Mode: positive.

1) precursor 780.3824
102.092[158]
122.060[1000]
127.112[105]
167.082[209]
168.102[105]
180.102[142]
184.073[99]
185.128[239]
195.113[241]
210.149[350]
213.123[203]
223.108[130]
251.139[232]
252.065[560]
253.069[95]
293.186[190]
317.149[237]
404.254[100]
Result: Fragments with one fitting formula: 127.112 C8H15O+, 122.060 C7H8NO+, 102.092 C5H12NO+. Retention time: 4.9 min.

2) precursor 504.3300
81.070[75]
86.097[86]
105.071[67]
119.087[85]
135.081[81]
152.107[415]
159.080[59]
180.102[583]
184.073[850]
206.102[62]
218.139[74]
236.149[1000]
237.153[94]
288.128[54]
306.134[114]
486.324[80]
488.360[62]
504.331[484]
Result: Fragments with one fitting formula: 135.081 C9H11O+, 86.097 C5H12N+, 81.070 C6H9+. Formula candidates: C29H46NO6+ (score 0.18, explains 80%). Retention time: 4.9 min.

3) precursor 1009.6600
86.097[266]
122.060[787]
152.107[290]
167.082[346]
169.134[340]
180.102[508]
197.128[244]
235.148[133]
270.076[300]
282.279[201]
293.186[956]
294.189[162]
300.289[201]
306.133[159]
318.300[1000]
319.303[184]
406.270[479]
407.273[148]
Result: Fragments with one fitting formula: 122.060 C7H8NO+, 86.097 C5H12N+. Often a marker: 86.097 (leucine or isoleucine immonium); isomers are possible. Retention time: 4.9 min.

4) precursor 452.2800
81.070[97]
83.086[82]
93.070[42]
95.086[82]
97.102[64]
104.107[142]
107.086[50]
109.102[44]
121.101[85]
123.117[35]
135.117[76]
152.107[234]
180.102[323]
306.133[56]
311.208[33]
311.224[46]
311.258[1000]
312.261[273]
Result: Formula candidates: C28H38NO4+ (score 0.66, explains 83%). Under C28H38NO4+: fragments: 180.102 C10H14NO2+, 152.107 C9H14NO+, 135.117 C10H15+, 121.101 C9H13+, 109.102 C8H13+, 107.086 C8H11+, 104.107 C5H14NO+, 97.102 C7H13+, 95.086 C7H11+, 93.070 C7H9+, 83.086 C6H11+, 81.070 C6H9+. Retention time: 4.9 min.

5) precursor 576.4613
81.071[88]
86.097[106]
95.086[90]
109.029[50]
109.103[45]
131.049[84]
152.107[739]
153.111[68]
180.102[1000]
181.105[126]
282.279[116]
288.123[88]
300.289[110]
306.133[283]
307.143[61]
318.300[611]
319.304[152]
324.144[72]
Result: Formula candidates: C35H62NO5+ (score 0.79, explains 75%). Under C35H62NO5+: assigned ions: 318.300 C18H40NO3+, 300.289 C18H38NO2+, 282.279 C18H36NO+, 180.102 C10H14NO2+, 152.107 C9H14NO+, 131.049 C9H7O+, 109.029 C6H5O2+, 95.086 C7H11+, 81.071 C6H9+. Retention time: 5.0 min.

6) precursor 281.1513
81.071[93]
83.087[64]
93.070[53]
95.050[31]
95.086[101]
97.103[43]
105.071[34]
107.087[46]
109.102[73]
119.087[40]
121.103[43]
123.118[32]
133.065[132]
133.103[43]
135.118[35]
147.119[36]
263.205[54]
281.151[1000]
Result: Ion formula C17H22NaO2+; adduct and structure open. This ion alone may not settle the call. Retention time: 5.0 min.

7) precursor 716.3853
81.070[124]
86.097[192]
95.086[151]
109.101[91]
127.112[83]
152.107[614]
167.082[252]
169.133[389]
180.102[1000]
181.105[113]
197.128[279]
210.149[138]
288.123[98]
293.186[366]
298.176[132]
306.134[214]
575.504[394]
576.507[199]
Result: Fragments with one fitting formula: 127.112 C8H15O+, 109.101 C8H13+, 95.086 C7H11+, 86.097 C5H12N+, 81.070 C6H9+. Often a marker: 86.097 (leucine or isoleucine immonium); isomers are possible. Retention time: 5.0 min.

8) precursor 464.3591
81.070[225] C6H9+
95.086[227] C7H11+
97.029[245] C5H5O2+
152.107[628] C9H14NO+
180.102[620] C10H14NO2+
284.294[312] C18H38NO+ (C6H12O6 lost)
306.133[185]
308.295[289]
311.258[258]
314.305[162] C19H40NO2+ (C5H10O5 lost)
325.273[678]
326.305[423] C20H40NO2+ (C4H10O5 lost)
410.326[211] C24H44NO4+ (3 H2O lost)
428.337[719] C24H46NO5+ (2 H2O lost)
429.341[244]
446.347[1000] C24H48NO6+ (H2O lost)
447.350[386]
464.361[420] precursor
Result: Tentative composition C24H50NO7+. (p = 0.55). Retention time: 5.0 min.

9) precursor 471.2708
81.070[93] C6H9+
83.086[53] C6H11+
84.081[38]
85.102[58] C6H13+
95.086[139] C7H11+
97.102[44] C7H13+
109.102[73] C8H13+
111.117[28]
123.044[34]
123.117[51] C9H15+
137.133[29]
152.107[284]
180.102[265]
243.232[34]
299.226[52]
299.258[1000] C18H35O3+ (C3H9O6P lost)
300.261[254]
306.133[74]
Result: Probably LPG 15:0, C21H43O9P, as [M+H]+. (p = 0.74). Retention time: 5.0 min.

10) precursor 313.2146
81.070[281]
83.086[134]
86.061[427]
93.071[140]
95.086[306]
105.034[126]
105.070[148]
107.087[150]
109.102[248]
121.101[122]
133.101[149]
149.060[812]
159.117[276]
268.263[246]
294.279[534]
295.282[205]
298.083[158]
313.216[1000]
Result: Fragments with one fitting formula: 159.117 C12H15+, 133.101 C10H13+, 121.101 C9H13+, 109.102 C8H13+, 105.070 C8H9+, 95.086 C7H11+, 86.061 C4H8NO+, 83.086 C6H11+, 81.070 C6H9+. Retention time: 5.0 min.

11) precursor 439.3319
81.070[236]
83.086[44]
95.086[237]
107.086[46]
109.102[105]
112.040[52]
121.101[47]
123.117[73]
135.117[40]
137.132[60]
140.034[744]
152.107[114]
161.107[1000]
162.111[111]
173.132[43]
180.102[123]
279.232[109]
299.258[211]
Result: Fragments with one fitting formula: 161.107 C10H13N2+, 140.034 C6H6NO3+, 137.132 C10H17+, 123.117 C9H15+, 112.040 C5H6NO2+, 109.102 C8H13+, 95.086 C7H11+, 81.070 C6H9+. Retention time: 5.1 min.

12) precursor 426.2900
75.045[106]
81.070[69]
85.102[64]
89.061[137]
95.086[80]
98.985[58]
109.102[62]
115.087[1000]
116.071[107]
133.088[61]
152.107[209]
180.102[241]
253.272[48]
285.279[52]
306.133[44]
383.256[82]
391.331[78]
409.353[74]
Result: Fragments with one fitting formula: 116.071 C5H10NO2+, 115.087 C5H11N2O+, 109.102 C8H13+, 95.086 C7H11+, 85.102 C6H13+, 81.070 C6H9+, 75.045 C3H7O2+. Formula candidates: C21H40N5O2S+ (score 0.12, explains 64%). Retention time: 5.1 min.

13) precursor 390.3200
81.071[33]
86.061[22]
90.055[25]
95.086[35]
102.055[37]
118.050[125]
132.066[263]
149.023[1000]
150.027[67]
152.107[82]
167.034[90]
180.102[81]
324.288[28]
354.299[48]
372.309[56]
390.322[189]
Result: Tentative composition C21H44NO5+. Retention time: 5.1 min.

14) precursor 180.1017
92.050[32]
152.107[1000] C9H14NO+ (CO lost)
153.111[112]
180.102[764] precursor
Result: [M+H]+ of C10H13NO2; best candidate, uncertain: fusaric acid, CCCCc1ccc(C(=O)O)nc1. Likely class: Pyridines and derivatives. (p = 0.57). Retention time: 5.1 min.
Candidates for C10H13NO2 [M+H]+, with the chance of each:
  fusaric acid, CCCCc1ccc(C(=O)O)nc1, p=0.57
  not listed, p=0.43

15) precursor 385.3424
81.071[46] C6H9+
84.081[1000] C5H10N+
85.085[63]
93.070[30]
95.086[58] C7H11+
107.086[32]
109.102[36]
113.071[29]
115.087[62] C5H11N2O+
130.086[131] C6H12NO2+
135.117[30]
147.113[64] C6H15N2O2+
152.107[57] C9H14NO+
180.102[47] C10H14NO2+
322.310[116] C21H40NO+ (CH5NO2 lost)
368.289[30]
368.389[43]
385.343[255] precursor
Result: C22H45N2O3+; most likely C22H44N2O3 as [M+H]+. No structure assigned. Likely class: Carboxylic acids and derivatives. (p = 0.94). Retention time: 5.2 min.
Candidates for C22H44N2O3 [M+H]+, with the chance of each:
  2-amino-6-(hexadecanoylamino)hexanoic acid, CCCCCCCCCCCCCCCC(=O)NCCCCC(N)C(=O)O, p=0.18
  Lys-C16:0, CCCCCCCCCCCCCCCC(=O)NC(CCCCN)C(=O)O, p=0.12
  not listed, p=0.70

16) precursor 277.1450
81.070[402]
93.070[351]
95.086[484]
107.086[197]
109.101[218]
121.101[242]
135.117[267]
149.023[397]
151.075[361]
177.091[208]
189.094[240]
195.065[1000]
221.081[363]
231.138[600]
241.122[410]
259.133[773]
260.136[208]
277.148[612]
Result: Fragments with one fitting formula: 135.117 C10H15+, 121.101 C9H13+, 109.101 C8H13+, 107.086 C8H11+, 95.086 C7H11+, 93.070 C7H9+, 81.070 C6H9+. Retention time: 5.2 min.

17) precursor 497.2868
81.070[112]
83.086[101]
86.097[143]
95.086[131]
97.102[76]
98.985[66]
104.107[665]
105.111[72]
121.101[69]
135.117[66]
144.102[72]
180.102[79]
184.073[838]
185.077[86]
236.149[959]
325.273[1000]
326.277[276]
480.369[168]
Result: Fragments with one fitting formula: 135.117 C10H15+, 121.101 C9H13+, 104.107 C5H14NO+, 97.102 C7H13+, 95.086 C7H11+, 86.097 C5H12N+, 83.086 C6H11+, 81.070 C6H9+. Often a marker: 104.107 (choline); isomers are possible. Retention time: 5.2 min.

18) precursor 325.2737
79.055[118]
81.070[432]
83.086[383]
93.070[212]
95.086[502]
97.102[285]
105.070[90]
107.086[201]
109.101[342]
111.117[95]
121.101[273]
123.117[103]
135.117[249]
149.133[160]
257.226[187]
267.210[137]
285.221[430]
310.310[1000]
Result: Fragments with one fitting formula: 149.133 C11H17+, 135.117 C10H15+, 123.117 C9H15+, 121.101 C9H13+, 111.117 C8H15+, 109.101 C8H13+, 107.086 C8H11+, 105.070 C8H9+, 97.102 C7H13+, 95.086 C7H11+, 93.070 C7H9+, 83.086 C6H11+, 81.070 C6H9+, 79.055 C6H7+. Retention time: 5.2 min.

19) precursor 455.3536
81.070[368] C6H9+
95.086[523] C7H11+
107.086[420] C8H11+
109.102[467] C8H13+
119.086[335] C9H11+
121.101[367] C9H13+
133.101[304] C10H13+
135.117[376] C10H15+
143.107[439] C8H15O2+
152.107[668]
159.117[291] C12H15+
161.133[299] C12H17+
173.133[302] C13H17+
180.102[1000]
185.132[424] C14H17+
194.102[311]
437.344[398] C30H45O2+ (H2O lost)
455.359[410]
Result: Tentative composition C30H47O3+. (p = 0.77). Retention time: 5.2 min.

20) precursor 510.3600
81.070[46] C6H9+
83.086[55] C6H11+
95.086[54] C7H11+
104.107[82] C5H14NO+
135.117[37]
149.132[47] C11H17+
157.101[255] C12H13+
158.105[37]
159.117[255] C12H15+
160.120[37]
171.117[81] C13H15+
184.073[64]
253.195[42] C19H25+
339.289[232] C21H39O3+ (C11H9NO lost)
340.293[53]
377.320[1000] C28H41+ (C4H7NO4 lost)
378.323[385]
379.327[48]
Result: Tentative composition C32H48NO4+. (p = 0.88). Retention time: 5.3 min.

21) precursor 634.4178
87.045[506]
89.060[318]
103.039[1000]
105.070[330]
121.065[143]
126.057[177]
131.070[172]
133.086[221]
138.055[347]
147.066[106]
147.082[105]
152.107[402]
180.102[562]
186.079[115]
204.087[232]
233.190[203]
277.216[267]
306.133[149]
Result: Fragments with one fitting formula: 147.066 C6H11O4+, 133.086 C6H13O3+, 131.070 C6H11O3+, 121.065 C8H9O+, 105.070 C8H9+, 103.039 C4H7O3+, 89.060 C4H9O2+, 87.045 C4H7O2+. Often a marker: 133.086 (polyethylene glycol unit), 89.060 (polyethylene glycol unit); isomers are possible. Retention time: 5.3 min.

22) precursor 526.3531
81.070[46] C6H9+
83.086[58] C6H11+
95.086[43] C7H11+
107.086[40] C8H11+
109.102[44] C8H13+
145.101[39]
171.081[57] C12H11O+
173.096[1000] C12H13O+
174.099[152]
175.112[148] C12H15O+
180.102[47] C10H14NO2+
187.112[42] C13H15O+
213.127[57] C15H17O+
215.143[86] C15H19O+
269.190[79] C19H25O+
393.315[471] C28H41O+ (C4H7NO4 lost)
394.319[187]
441.261[48]
Result: Tentative composition C32H48NO5+. (p = 0.51). Retention time: 5.3 min.

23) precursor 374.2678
81.070[159] C6H9+
83.086[99] C6H11+
95.086[161] C7H11+
107.086[85] C8H11+
109.101[98] C8H13+
123.117[108] C9H15+
147.117[89] C11H15+
173.132[95] C13H17+
187.148[102] C14H19+ (C9H17NO3 lost)
189.127[84] C13H17O+ (C10H19NO2 lost)
197.132[174] C15H17+ (C8H19NO3 lost)
211.148[108] C16H19+ (C7H17NO3 lost)
257.226[247] C19H29+ (C4H7NO3 lost)
267.210[760] C20H27+ (C3H9NO3 lost)
268.214[216]
285.221[1000] C20H29O+ (C3H7NO2 lost)
286.225[249]
374.269[927] precursor
Result: Tentative composition C23H36NO3+. (p = 0.55). Retention time: 5.4 min.

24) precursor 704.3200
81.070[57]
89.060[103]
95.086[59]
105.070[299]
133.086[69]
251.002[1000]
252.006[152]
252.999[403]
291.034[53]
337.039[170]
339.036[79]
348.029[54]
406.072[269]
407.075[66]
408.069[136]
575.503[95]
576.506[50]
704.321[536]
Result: Fragments with one fitting formula: 133.086 C6H13O3+, 105.070 C8H9+, 95.086 C7H11+, 89.060 C4H9O2+, 81.070 C6H9+. Retention time: 5.4 min.

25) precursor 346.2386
81.070[100] C6H9+
91.055[69] C7H7+
93.070[115] C7H9+
95.086[96] C7H11+
105.070[192] C8H9+
107.086[112] C8H11+
109.065[75] C7H9O+
119.086[244] C9H11+
121.101[73] C9H13+
124.076[90] C7H10NO+
133.101[108] C10H13+
135.117[62] C10H15+
145.101[76] C11H13+
147.117[56] C11H15+ (C10H17NO3 lost)
159.117[70] C12H15+ (C9H17NO3 lost)
161.132[1000] C12H17+ (C9H15NO3 lost)
162.136[135]
163.148[57] C12H19+ (C9H13NO3 lost)
Result: Tentative composition C21H32NO3+. (p = 0.57). Retention time: 5.4 min.

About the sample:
Species: Zea mays
MS platform: Q-Exactive
Sample: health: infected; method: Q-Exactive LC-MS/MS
Title: 3D-Maize I
